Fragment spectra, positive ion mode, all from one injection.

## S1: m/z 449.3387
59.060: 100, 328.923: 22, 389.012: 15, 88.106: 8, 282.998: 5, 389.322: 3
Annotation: Fragments with one fitting formula: 59.060 C2H7N2+. Tentative formulas, best first: C26H45N2O4+ (score 0.09, explains 39%). Retention 0.2 min.

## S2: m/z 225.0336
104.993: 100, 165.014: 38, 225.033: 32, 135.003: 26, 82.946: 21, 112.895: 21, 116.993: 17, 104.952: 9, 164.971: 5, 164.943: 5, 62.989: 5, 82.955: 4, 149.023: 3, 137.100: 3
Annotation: Tentative formulas, best first: C7H14O4PS+ (score 0.09, explains 48%). Retention 0.4 min.

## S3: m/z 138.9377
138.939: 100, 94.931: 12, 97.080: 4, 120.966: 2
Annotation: The ion is C4HClNaS+. Retention 0.4 min.

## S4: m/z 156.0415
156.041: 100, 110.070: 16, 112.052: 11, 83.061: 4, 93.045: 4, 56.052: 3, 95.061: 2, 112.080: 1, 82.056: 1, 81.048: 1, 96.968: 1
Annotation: Ion formula probably C5H6N3O3+. This spectrum alone may not be enough to confirm it. Retention 0.4 min.

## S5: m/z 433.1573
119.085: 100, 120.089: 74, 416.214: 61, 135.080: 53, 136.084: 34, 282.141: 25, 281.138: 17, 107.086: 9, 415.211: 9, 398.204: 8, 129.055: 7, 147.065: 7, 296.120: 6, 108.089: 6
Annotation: Fragments with one fitting formula: 119.085 C9H11+, 107.086 C8H11+. Retention 0.6 min.

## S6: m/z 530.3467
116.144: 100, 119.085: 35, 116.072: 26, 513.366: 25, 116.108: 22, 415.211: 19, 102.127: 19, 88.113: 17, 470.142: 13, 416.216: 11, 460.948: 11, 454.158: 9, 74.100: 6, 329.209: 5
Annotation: Fragments with one fitting formula: 119.085 C9H11+, 116.144 C7H18N+, 102.127 C6H16N+, 88.113 C5H14N+. Retention 0.7 min.

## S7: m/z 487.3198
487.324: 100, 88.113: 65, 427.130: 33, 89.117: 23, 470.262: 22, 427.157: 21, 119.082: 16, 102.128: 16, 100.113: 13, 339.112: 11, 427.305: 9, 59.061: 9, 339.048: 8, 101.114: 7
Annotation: Fragments with one fitting formula: 102.128 C6H16N+, 100.113 C6H14N+, 88.113 C5H14N+, 59.061 C2H7N2+. Retention 1.0 min.

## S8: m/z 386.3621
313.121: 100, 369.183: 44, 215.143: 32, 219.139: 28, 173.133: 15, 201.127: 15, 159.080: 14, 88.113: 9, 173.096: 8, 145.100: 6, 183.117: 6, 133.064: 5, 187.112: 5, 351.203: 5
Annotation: Fragments with one fitting formula: 173.133 C13H17+, 88.113 C5H14N+. Retention 1.0 min.

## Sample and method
Organism: Rattus norvegicus
Sample: sex: Male; strain: high capacity runner (HCR); material: plasma; treatment: untrained control; time: 14 week of age; method: RP LC-QTOF
Study: Metabolomics Workbench ST000759 - GNPS - Age and exercise effect on metabolomics in rats
